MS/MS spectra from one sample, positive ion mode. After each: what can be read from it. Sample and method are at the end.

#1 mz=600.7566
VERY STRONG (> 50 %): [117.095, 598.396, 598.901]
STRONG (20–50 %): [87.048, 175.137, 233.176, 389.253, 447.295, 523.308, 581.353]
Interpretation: Unassigned. RT = 9.1 min

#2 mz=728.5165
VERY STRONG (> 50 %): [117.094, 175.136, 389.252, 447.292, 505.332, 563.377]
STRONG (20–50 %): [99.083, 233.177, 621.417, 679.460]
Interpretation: No annotation. RT = 9.2 min

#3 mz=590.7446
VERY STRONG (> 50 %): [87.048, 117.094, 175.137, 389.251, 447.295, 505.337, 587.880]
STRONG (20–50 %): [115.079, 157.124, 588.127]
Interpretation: Small ions: 157.124 C9H17O2+. RT = 9.4 min

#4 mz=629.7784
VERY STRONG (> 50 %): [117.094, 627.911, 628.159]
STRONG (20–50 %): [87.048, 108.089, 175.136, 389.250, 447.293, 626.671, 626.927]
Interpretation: Unknown. RT = 9.7 min

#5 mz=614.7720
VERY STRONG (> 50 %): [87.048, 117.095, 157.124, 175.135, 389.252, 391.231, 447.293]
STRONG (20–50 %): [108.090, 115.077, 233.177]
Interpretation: Small ions: 157.124 C9H17O2+, 115.077 C6H11O2+. RT = 9.7 min

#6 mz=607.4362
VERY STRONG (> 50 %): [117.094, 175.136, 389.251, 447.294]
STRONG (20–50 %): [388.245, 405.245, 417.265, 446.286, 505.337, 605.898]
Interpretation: Not annotated. RT = 9.7 min

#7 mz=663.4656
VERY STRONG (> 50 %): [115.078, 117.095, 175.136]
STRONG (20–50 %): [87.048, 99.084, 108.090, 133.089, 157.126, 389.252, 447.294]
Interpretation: No confident match or formula. RT = 9.8 min

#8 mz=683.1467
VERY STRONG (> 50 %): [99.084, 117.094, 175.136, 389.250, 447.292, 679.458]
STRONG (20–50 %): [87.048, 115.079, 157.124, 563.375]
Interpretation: Small ions: 157.124 C9H17O2+. RT = 10.0 min

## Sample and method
Organism or sample type: Mus musculus
Mass spectrometer: impact
Treatment: uninfected control
Time: day 14 post-infection
Extract: 50% methanol
Health: healthy
Infection phase: post
Latitude and longitude as deposited: 32.84 N, 117.26 W
Material: feces
Method: LC-MS C18 positive ESI, maXis Impact
